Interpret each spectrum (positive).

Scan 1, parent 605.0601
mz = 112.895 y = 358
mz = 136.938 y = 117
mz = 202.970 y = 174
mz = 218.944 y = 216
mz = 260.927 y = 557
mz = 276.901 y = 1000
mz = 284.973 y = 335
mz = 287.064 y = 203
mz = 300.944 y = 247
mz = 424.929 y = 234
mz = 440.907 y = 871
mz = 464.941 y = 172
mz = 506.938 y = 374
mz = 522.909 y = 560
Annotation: Reads as inorganic or metal-containing ion. Confidence 0.80. Observed at 0.4 min.

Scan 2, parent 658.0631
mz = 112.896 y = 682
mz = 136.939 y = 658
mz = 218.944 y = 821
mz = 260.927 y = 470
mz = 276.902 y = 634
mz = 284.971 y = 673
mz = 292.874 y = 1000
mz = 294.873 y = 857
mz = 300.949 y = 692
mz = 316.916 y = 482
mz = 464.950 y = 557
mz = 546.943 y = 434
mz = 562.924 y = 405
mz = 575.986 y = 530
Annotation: Reads as inorganic or metal-containing ion. Confidence 0.65. Observed at 0.4 min.

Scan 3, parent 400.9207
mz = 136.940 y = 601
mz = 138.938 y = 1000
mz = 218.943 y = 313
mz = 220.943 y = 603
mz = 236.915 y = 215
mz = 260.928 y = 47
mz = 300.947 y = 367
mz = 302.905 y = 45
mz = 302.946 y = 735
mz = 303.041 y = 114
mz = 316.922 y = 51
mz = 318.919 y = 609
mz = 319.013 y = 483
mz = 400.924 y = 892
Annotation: Reads as inorganic or metal-containing ion. Confidence 0.80. Observed at 0.4 min.

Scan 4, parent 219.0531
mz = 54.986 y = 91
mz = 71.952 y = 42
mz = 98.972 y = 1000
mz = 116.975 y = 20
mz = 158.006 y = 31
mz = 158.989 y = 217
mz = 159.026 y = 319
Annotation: Ion formula probably C9H12KN2O2+. Another ion of the same compound would help confirm this. Confidence 0.73. Observed at 0.1 min.

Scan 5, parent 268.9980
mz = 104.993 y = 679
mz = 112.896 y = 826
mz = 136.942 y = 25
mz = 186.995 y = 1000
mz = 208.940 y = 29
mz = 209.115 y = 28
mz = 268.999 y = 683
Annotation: Probably not a sample metabolite as such: salt cluster ion, C6H9O6Na4+. Confidence 0.97. Observed at 0.4 min.

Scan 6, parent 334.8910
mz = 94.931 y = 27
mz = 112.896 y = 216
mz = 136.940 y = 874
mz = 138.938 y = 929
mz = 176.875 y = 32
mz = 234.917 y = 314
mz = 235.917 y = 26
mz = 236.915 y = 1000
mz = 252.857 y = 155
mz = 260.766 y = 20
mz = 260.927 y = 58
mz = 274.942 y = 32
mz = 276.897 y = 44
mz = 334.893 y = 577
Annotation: Reads as inorganic or metal-containing ion. Confidence 0.80. Observed at 0.4 min.

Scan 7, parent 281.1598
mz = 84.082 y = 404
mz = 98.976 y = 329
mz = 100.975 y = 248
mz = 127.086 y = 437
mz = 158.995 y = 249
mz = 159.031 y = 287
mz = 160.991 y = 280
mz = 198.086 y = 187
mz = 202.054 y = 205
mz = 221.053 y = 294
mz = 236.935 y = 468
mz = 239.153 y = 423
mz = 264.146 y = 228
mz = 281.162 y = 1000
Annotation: Low-mass fragments fit 84.082 C5H10N+. Observed at 0.2 min.

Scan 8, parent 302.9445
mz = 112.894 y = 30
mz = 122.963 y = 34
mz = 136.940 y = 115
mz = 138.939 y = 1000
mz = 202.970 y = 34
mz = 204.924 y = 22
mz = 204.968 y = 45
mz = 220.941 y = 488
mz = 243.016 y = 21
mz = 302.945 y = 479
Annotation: Reads as inorganic or metal-containing ion. Confidence 0.80. Observed at 0.4 min.

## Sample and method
Organism: Homo sapiens
Material: plasma
Method: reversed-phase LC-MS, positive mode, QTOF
Treatment: rest
Clinical group: scleroderma, high risk, normal pulmonary pressures
Title: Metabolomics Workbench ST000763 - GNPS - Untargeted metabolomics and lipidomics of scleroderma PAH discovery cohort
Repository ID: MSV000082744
